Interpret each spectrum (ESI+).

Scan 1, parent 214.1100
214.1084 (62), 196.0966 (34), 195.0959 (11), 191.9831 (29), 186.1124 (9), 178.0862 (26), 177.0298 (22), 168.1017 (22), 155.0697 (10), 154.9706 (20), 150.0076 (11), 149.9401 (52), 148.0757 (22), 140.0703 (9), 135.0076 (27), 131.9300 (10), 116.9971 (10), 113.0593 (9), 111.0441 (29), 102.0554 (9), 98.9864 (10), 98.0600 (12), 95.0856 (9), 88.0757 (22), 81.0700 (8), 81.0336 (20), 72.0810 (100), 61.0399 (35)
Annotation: Small ions: 95.0856 C7H11+, 81.0700 C6H9+, 72.0810 C4H10N+. No formula scored well. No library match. Retention time: 9 s.

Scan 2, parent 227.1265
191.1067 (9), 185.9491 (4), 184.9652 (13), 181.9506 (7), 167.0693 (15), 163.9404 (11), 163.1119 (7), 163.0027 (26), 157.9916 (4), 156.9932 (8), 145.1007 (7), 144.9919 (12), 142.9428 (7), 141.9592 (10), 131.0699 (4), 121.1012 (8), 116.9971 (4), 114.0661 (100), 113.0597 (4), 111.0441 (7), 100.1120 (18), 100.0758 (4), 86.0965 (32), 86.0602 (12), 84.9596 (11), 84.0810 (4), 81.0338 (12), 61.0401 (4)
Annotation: Possibly a dimer of the ion at 114.0661. Small ions: 163.1119 C11H15O+, 121.1012 C9H13+, 114.0661 C4H8N3O+, 111.0441 C6H7O2+, 86.0965 C5H12N+, 81.0338 C5H5O+. Often a marker: 86.0965 (leucine or isoleucine immonium); isomers are possible. No formula scored well. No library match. Retention time: 9 s.

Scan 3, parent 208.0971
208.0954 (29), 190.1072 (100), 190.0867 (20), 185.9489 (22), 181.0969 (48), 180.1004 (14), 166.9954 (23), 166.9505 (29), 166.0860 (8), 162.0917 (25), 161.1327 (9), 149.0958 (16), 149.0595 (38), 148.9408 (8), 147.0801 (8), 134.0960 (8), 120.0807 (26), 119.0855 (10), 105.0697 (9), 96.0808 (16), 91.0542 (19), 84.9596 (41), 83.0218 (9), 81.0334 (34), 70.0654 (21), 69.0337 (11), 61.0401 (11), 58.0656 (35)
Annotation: Tentative composition C11H14NO3+. The call may need more than this one scan. Retention time: 10 s.

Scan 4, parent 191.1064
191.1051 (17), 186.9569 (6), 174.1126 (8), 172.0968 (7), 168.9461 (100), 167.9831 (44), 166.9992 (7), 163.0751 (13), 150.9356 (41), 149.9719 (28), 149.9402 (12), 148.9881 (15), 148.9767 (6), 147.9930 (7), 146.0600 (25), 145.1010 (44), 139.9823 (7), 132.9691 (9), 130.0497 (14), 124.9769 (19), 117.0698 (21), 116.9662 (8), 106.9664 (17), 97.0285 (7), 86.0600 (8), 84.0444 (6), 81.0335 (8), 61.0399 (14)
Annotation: Tentative composition C12H15O2+. The call may need more than this one scan. Much of the strong signal is not assigned to this ion. Retention time: 10 s.

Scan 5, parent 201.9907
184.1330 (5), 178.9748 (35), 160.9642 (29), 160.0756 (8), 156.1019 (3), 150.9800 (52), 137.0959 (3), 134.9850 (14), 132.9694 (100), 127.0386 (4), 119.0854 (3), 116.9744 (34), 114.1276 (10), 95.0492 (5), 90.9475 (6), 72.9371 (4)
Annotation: Reads as inorganic or metal-containing ion. Estimated probability 0.80. Retention time: 11 s.

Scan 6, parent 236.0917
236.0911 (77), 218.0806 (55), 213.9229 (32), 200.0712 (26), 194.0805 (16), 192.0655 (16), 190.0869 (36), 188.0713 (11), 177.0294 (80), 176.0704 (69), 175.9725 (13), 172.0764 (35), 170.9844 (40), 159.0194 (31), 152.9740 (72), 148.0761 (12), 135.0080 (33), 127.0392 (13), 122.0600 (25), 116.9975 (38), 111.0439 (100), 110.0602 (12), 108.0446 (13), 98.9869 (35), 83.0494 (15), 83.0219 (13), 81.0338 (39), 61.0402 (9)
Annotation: Likely calcium adduct ion: CaC6H18N3O4+. Estimated probability 0.68. Retention time: 12 s.

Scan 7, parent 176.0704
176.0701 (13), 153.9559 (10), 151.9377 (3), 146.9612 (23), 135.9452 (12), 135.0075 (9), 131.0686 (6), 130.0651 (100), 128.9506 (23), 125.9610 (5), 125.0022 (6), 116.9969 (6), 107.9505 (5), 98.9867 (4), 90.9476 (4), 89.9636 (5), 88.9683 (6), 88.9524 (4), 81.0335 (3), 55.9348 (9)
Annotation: Likely Indole-3-acetic acid, O=C(O)Cc1c[nH]c2ccccc12 (C10H9NO2, [M+H]+). Class: Indoles and derivatives. Estimated probability 0.88. Retention time: 12 s.
Structure candidates for C10H9NO2 [M+H]+, most likely first: Indole-3-acetic acid, O=C(O)Cc1c[nH]c2ccccc12: 88% | none of these: 12%
Annotated peaks: 130.0651: C9H8N+ indolylmethyl (quinolinium) | 176.0701: C10H10NO2+ (precursor)

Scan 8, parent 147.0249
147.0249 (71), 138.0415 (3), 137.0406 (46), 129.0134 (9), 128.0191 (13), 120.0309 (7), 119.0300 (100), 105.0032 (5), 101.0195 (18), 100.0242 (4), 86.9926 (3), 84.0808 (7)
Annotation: Likely magnesium adduct ion: MgC2H7N2O4+. Estimated probability 0.55. Retention time: 13 s.

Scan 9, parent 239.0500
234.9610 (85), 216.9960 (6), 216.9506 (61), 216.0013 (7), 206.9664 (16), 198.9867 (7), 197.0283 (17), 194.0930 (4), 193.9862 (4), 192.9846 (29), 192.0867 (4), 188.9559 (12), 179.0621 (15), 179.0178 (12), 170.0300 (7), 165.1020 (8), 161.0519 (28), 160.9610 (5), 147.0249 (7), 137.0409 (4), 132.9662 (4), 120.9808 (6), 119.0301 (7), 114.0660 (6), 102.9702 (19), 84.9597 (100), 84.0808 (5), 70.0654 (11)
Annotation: Small ions: 70.0654 C4H8N+. No formula scored well. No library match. Retention time: 13 s.

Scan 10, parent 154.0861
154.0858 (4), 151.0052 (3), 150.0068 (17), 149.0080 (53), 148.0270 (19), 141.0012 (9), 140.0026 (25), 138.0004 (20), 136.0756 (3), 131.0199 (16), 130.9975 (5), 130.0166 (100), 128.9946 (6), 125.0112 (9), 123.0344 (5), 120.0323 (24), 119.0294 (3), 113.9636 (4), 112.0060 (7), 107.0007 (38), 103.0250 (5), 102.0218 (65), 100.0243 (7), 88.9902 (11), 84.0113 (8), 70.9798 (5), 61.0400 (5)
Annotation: Tentative composition C8H12NO2+. This ion alone may not settle the call. Much of the strong signal is not assigned to this ion. Retention time: 14 s.

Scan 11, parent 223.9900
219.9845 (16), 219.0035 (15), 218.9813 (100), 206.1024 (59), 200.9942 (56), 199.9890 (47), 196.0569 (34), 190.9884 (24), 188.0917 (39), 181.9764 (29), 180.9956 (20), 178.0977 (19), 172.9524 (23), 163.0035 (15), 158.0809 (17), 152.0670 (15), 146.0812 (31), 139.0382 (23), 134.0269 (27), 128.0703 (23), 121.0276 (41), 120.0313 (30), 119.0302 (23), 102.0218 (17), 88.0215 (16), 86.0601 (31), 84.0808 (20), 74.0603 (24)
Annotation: No formula scored well. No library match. Retention time: 14 s.

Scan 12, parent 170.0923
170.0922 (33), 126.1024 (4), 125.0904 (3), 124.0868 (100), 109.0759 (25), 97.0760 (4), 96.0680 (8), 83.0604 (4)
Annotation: Likely 1-Methyl-L-histidine, Cn1cnc(CC(N)C(=O)O)c1 (C7H11N3O2, [M+H]+). Class: Carboxylic acids and derivatives. Estimated probability 0.79. Retention time: 14 s.
Structure candidates for C7H11N3O2 [M+H]+, most likely first: 1-Methyl-L-histidine, Cn1cnc(CC(N)C(=O)O)c1: 79% | 3-methylhistidine, Cn1cncc1CC(N)C(=O)O: 4% | none of these: 17%
Annotated peaks: 83.0604: C4H7N2+ loss of C3H5NO2 | 109.0759: C6H9N2+ loss of CH3NO2 | 124.0868: C6H10N3+ loss of CH2O2 | 126.1024: C6H12N3+ loss of CO2 | 170.0922: C7H12N3O2+ (precursor)

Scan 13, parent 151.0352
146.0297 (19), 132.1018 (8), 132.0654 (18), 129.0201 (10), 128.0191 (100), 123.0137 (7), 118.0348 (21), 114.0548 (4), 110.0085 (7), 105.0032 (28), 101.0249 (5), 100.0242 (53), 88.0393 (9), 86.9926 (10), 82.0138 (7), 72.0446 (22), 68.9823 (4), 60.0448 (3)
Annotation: Likely magnesium adduct ion: MgC5H7N2O2+. Estimated probability 0.79. Retention time: 14 s.

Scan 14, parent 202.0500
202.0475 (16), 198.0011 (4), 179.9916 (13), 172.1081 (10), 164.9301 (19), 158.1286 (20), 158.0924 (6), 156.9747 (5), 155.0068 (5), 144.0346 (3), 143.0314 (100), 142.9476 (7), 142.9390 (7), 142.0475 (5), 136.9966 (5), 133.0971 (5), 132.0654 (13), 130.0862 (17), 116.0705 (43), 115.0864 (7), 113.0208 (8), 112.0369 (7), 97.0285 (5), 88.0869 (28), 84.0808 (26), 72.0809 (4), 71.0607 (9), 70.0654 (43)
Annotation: Small ions: 71.0607 C3H7N2+. No formula scored well. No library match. Retention time: 15 s.

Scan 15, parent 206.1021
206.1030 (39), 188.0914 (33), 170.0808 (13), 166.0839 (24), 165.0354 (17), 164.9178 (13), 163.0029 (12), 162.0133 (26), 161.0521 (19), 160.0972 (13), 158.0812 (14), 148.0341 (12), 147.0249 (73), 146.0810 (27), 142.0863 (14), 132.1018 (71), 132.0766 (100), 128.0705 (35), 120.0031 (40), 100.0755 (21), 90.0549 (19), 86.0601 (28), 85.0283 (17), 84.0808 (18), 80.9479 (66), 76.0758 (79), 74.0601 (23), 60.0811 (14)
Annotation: Composition C8H16NO5+; not identified further. Estimated probability 0.93. Retention time: 16 s.
Structure candidates for C8H15NO5 [M+H]+, most likely first: 2-(Acetylamino)-2,6-Dideoxy-Alpha-Galactopyranose, CC(=O)NC1C(O)OC(C)C(O)C1O: 25% | N-[(2R,3S,4S,5R)-2,4,5-trihydroxy-6-oxohexan-3-yl]acetamide, CC(=O)NC(C(C)O)C(O)C(O)C=O: 4% | 1-Deoxy-N-acetylglucosamine, CC(=O)NC1COC(CO)C(O)C1O: 3% | none of these: 68%
Annotated peaks: 60.0811: C3H10N+ | 74.0601: C3H8NO+ | 76.0758: C3H10NO+ | 84.0808: C5H10N+ | 85.0283: C4H5O2+ | 86.0601: C4H8NO+ | 90.0549: C3H8NO2+ | 100.0755: C5H10NO+ | 128.0705: C6H10NO2+ loss of C2H6O3 | 132.1018: C6H14NO2+ loss of C2H2O3 | 142.0863: C7H12NO2+ loss of CH2O2 + H2O | 146.0810: C6H12NO3+ loss of C2H4O2 | 158.0812: C7H12NO3+ loss of CH4O2 | 160.0972: C7H14NO3+ loss of CH2O2 | 170.0808: C8H12NO3+ loss of 2 H2O | 188.0914: C8H14NO4+ loss of H2O | 206.1030: C8H16NO5+ (precursor)

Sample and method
Species: Homo sapiens
Mass spectrometer: Q Exactive
Study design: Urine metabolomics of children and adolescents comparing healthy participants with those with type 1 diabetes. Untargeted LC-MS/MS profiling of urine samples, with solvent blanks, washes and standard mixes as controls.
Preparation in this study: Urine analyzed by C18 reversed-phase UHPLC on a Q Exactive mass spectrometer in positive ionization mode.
This injection: method: C18 RP-UHPLC positive mode, Q Exactive; material: urine; clinical group: type 1 diabetes
Study: SEED Grants - - Urine
Tags: GNPS, Urine, SEED Grants, Metabolomics
